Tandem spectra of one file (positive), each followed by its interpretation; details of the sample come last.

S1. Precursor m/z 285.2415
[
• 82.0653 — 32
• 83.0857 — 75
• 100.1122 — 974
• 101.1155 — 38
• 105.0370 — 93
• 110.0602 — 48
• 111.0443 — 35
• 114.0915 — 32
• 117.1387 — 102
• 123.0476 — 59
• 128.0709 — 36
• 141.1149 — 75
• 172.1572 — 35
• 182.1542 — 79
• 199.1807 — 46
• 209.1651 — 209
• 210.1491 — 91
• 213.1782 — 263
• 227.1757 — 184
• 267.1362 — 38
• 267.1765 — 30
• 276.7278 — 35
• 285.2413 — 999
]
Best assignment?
Low-mass fragments fit 83.0857 C6H11+. Formula: undetermined. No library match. tR 40 s.

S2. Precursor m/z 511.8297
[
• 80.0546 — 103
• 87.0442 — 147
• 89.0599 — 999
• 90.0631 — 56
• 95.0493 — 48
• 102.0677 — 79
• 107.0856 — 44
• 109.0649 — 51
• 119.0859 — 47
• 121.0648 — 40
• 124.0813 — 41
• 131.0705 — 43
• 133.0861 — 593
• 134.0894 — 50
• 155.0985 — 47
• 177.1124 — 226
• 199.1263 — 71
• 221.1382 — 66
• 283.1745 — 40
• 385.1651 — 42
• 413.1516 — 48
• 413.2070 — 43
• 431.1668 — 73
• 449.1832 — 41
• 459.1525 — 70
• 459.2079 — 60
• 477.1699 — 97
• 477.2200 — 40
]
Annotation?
Low-mass fragments fit 133.0861 C6H13O3+, 109.0649 C7H9O+, 89.0599 C4H9O2+, 87.0442 C4H7O2+. Possible markers: 133.0861 (polyethylene glycol unit), 89.0599 (polyethylene glycol unit). Formula: undetermined. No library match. tR 337 s.

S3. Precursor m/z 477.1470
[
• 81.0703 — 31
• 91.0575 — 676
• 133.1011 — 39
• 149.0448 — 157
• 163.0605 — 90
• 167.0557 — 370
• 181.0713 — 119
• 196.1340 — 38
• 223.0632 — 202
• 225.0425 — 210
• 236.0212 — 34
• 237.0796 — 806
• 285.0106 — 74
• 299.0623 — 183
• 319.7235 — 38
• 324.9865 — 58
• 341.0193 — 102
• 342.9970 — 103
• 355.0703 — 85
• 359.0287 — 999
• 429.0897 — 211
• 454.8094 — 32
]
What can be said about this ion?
Reads as siloxane background ion. (p = 0.95). tR 687 s.

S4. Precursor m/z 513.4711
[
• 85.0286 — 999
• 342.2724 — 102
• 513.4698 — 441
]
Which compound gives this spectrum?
Low-mass fragments fit 85.0286 C4H5O2+. Tentative formulas, best first: C32H65O2S+ 0.08. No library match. tR 760 s.

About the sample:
Source given for the study: environmental samples
Mass spectrometer: Q Exactive
Study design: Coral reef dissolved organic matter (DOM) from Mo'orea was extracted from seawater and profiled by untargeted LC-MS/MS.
Material: seawater DOM (PPL extract)
Method: Q Exactive LC-MS/MS, PPL extract
Setting: coral reef, Mo'orea
Dataset: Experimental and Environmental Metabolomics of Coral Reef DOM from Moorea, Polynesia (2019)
